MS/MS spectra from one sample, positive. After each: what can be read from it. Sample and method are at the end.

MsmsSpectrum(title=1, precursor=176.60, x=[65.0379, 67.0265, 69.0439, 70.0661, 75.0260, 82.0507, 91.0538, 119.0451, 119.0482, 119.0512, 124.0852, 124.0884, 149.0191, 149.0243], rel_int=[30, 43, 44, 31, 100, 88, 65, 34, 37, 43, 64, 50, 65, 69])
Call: Unassigned. tR 23.0 min.

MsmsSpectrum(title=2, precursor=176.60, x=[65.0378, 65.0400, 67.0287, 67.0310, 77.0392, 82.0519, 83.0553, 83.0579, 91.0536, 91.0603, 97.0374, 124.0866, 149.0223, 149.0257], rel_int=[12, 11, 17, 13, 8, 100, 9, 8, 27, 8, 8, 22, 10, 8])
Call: Not annotated. tR 23.4 min.

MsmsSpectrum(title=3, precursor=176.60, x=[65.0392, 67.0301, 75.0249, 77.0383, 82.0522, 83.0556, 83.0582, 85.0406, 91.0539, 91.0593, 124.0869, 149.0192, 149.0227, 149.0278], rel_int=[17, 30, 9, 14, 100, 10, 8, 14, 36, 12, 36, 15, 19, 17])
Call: Not annotated. tR 23.1 min.

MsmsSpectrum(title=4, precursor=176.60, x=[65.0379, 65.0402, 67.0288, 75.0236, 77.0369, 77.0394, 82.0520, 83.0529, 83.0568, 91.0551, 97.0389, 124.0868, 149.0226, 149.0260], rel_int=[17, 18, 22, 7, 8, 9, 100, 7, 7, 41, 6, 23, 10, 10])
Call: Unassigned. tR 23.2 min.

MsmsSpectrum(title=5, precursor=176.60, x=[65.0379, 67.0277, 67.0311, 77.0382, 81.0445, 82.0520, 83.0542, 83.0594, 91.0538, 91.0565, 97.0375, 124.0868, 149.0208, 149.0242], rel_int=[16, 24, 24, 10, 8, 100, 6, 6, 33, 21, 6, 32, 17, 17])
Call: Unassigned. tR 23.2 min.

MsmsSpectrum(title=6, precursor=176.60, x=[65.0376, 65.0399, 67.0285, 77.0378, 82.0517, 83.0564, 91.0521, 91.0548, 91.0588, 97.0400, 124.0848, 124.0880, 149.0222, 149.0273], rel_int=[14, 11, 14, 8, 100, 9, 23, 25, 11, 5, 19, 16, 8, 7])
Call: No annotation. tR 23.3 min.

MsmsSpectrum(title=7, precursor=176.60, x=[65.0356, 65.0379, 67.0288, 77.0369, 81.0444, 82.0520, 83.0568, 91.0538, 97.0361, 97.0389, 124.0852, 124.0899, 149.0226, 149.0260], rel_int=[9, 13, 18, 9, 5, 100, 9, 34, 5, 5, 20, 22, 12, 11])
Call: Unassigned. tR 23.3 min.

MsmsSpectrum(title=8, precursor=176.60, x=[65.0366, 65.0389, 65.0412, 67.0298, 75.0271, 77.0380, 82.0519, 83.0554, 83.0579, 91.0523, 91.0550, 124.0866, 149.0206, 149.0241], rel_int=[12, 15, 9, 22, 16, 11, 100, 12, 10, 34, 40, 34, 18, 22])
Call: Unassigned. tR 23.1 min.

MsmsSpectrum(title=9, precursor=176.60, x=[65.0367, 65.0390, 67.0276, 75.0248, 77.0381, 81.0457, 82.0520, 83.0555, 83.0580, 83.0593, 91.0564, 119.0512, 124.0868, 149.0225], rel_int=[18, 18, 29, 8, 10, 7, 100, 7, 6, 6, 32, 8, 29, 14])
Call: Not annotated. tR 23.3 min.

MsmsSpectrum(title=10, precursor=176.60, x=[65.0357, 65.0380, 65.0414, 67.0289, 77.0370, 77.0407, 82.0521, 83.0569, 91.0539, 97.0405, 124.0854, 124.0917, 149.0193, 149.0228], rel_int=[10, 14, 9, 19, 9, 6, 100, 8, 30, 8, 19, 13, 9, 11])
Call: No annotation. tR 23.4 min.

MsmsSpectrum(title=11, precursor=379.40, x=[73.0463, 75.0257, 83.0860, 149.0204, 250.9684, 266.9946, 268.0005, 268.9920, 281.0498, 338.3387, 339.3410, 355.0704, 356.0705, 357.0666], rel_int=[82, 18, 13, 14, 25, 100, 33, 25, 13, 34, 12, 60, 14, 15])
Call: Small ions: 83.0860 C6H11+. tR 23.2 min.

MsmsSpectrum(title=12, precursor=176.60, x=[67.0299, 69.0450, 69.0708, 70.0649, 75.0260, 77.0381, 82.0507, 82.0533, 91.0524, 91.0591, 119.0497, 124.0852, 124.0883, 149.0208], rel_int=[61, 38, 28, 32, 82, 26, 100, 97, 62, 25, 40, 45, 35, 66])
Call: Unassigned. tR 23.3 min.

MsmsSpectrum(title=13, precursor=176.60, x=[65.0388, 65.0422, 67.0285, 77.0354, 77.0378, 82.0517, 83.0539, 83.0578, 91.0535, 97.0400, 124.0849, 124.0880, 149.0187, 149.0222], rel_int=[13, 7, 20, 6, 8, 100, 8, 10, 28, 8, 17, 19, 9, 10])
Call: Unknown. tR 23.2 min.

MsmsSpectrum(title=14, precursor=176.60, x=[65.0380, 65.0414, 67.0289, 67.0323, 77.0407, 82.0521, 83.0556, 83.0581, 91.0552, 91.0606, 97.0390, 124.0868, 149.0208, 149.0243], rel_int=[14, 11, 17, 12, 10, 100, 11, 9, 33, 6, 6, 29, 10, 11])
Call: Unassigned. tR 23.4 min.

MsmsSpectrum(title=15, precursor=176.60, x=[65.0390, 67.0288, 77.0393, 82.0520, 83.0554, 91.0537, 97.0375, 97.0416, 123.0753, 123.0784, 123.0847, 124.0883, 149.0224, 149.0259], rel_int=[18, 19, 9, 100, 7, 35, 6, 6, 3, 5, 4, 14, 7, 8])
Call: No confident match or formula. tR 23.1 min.

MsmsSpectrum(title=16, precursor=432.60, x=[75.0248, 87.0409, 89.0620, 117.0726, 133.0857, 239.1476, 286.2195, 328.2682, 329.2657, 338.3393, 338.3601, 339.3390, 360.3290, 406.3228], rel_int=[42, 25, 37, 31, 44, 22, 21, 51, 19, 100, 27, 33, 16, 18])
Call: Small ions: 133.0857 C6H13O3+. Possible markers: 133.0857 (polyethylene glycol unit). tR 23.2 min.

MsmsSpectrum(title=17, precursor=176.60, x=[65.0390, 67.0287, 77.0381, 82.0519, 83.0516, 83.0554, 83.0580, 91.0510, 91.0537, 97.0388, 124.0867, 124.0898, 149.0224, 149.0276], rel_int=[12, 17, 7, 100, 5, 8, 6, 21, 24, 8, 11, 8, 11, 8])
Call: Unknown. tR 23.1 min.

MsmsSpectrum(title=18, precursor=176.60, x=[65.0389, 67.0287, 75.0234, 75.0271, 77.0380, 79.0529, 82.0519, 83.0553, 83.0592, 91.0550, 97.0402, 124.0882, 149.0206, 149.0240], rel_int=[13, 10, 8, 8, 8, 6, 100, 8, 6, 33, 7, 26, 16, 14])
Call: No annotation. tR 23.5 min.

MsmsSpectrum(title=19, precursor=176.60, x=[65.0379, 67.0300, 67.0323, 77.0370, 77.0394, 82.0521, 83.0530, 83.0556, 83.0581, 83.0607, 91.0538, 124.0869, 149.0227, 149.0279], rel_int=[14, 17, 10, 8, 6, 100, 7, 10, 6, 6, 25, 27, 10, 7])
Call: Not annotated. tR 23.2 min.

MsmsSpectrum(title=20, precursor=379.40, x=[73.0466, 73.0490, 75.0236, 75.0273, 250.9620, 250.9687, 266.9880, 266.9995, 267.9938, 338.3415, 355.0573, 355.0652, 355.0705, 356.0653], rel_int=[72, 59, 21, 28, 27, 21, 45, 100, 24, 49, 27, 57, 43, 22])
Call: Not annotated. tR 23.4 min.

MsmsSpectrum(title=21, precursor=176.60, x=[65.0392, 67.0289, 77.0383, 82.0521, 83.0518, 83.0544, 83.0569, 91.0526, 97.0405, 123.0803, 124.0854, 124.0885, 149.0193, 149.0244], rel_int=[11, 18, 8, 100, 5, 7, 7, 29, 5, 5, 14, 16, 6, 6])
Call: Not annotated. tR 23.0 min.

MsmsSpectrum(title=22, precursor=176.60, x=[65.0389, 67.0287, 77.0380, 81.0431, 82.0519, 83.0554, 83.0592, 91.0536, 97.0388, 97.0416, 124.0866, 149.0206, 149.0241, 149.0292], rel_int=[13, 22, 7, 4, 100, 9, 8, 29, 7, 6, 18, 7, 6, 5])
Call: Unassigned. tR 23.3 min.

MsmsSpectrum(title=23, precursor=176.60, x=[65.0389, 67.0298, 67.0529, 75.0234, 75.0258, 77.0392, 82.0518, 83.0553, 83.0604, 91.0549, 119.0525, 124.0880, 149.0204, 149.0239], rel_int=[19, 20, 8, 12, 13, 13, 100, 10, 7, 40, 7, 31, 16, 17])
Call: No confident match or formula. tR 23.0 min.

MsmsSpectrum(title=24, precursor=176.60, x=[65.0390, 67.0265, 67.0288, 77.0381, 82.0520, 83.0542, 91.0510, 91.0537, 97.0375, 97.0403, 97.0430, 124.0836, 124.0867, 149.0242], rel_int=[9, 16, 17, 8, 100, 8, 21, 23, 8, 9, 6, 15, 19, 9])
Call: Unassigned. tR 23.1 min.

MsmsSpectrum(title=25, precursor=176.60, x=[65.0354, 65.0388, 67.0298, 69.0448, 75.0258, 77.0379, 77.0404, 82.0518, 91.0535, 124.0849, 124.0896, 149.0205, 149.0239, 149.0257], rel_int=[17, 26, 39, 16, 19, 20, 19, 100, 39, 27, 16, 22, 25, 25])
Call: Unknown. tR 23.4 min.

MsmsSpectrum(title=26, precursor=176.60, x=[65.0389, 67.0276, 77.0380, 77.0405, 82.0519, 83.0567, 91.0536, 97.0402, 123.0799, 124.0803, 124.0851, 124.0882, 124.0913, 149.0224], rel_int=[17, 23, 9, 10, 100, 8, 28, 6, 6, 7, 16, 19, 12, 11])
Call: No confident match or formula. tR 23.2 min.

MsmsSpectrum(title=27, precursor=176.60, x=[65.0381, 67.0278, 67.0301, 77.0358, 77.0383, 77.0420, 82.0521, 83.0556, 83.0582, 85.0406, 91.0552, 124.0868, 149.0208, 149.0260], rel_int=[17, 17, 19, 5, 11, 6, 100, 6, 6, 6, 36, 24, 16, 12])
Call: Unassigned. tR 23.0 min.

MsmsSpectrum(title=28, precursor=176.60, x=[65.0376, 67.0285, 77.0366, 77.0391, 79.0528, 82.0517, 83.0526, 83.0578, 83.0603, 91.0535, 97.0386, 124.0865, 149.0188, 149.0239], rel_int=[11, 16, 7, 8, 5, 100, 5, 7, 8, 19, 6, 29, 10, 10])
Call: Unknown. tR 23.1 min.

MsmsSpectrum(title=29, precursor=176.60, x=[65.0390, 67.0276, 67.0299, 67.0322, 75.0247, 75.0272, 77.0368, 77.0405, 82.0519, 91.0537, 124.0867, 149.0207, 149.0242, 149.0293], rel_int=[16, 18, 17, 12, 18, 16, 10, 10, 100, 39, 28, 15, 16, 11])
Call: No annotation. tR 23.3 min.

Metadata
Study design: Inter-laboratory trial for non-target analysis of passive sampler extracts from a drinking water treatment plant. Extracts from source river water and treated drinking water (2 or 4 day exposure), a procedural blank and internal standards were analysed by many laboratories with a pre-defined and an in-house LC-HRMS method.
Method: in-house method, reversed-phase LC-HRMS
Run type: blank
